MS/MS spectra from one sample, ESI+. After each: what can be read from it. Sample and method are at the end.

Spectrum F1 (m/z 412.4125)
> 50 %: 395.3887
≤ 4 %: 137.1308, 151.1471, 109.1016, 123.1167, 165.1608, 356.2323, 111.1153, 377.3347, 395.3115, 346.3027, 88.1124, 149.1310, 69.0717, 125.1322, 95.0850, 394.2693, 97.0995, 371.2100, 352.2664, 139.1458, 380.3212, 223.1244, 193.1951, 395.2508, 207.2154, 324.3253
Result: C26H54NO2+; most likely C26H50O2 as [M+NH4]+. No structure assigned. Class: Fatty Acyls. Retention 229 s.
Annotated peaks: 395.3887 = C26H51O2+ (NH3 lost)

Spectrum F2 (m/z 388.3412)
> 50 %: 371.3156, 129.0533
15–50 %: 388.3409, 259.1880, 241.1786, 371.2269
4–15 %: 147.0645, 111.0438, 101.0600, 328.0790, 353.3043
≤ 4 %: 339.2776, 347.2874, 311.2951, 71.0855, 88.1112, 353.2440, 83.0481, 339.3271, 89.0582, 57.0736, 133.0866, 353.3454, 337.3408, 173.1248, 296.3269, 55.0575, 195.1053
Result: [M+NH4]+ of C22H42O4, probably Di(2-ethylhexyl) adipate, CCCCC(CC)COC(=O)CCCCC(=O)OCC(CC)CCCC. Class: Fatty Acyls. Retention 236 s.
Annotated peaks: 388.3409 = precursor; 371.3156 = C22H43O4+ (NH3 lost); 353.3043 = C22H41O3+ (H2O + NH3 lost); 147.0645 = C6H11O4+; 111.0438 = C6H7O2+; 101.0600 = C5H9O2+
Chance of each structure for C22H42O4 [M+NH4]+: Di(2-ethylhexyl) adipate, CCCCC(CC)COC(=O)CCCCC(=O)OCC(CC)CCCC 83%; Dioctyl adipate, CCCCCCCCOC(=O)CCCCC(=O)OCCCCCCCC 7%; none of these 10%

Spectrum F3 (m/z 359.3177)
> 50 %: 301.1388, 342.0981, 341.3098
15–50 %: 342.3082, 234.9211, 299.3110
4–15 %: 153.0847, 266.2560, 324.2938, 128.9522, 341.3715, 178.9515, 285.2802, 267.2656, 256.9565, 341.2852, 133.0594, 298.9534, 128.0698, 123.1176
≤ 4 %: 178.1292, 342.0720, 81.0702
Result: Ion formula probably C21H43O4+. This scan alone may not settle the call. Retention 225 s.

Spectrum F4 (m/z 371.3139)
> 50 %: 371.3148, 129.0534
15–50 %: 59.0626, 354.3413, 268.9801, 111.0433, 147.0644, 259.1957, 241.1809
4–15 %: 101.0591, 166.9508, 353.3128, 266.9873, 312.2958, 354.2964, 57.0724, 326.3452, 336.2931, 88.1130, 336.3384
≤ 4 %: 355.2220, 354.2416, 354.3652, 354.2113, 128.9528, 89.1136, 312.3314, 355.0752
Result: Ion formula probably C22H43O4+. This scan alone may not settle the call. Retention 238 s.

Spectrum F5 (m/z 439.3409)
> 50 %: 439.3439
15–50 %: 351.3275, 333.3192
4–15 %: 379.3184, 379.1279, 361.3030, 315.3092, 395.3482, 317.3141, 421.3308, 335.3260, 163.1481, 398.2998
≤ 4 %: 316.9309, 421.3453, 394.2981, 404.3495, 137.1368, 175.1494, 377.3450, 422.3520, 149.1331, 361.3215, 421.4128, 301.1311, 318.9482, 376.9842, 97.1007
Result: Ion formula probably C26H47O5+. This scan alone may not settle the call. Retention 242 s.

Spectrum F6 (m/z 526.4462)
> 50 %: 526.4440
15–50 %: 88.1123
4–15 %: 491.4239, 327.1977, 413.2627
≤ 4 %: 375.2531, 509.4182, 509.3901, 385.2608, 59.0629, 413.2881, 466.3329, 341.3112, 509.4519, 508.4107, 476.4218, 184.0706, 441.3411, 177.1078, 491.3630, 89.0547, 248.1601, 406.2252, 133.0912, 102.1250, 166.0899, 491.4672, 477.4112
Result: Candidate ion formulas, none certain: C31H60NO5+ 0.19; C35H60NS+ 0.11. Precursor loses NH3 to 509.4182. By mass alone: 88.1123 C5H14N+. Retention 244 s.

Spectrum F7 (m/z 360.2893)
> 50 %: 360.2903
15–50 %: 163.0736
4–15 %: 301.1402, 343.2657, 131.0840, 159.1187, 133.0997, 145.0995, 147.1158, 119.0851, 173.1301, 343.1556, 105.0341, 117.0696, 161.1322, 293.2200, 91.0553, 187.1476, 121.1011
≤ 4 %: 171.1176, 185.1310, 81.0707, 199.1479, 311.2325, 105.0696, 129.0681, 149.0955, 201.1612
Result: Ion formula probably C23H38NO2+. This scan alone may not settle the call. Retention 228 s.

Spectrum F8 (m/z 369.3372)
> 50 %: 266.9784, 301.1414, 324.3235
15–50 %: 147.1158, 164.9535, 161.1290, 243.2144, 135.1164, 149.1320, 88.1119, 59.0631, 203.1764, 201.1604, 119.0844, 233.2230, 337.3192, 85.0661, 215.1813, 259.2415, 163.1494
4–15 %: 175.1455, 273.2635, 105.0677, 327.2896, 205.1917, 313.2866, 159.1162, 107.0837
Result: Ion formula probably C23H45O3+. This ion alone may not settle the call. Retention 246 s.

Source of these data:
Organism or sample type: Mus musculus
Study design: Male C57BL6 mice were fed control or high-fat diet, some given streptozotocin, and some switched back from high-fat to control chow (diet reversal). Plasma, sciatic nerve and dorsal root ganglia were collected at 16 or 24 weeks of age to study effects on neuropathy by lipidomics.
Strain: C57BL/6
Treatment: high-fat diet
Time: 24 weeks of age
Material: sciatic nerve
Project: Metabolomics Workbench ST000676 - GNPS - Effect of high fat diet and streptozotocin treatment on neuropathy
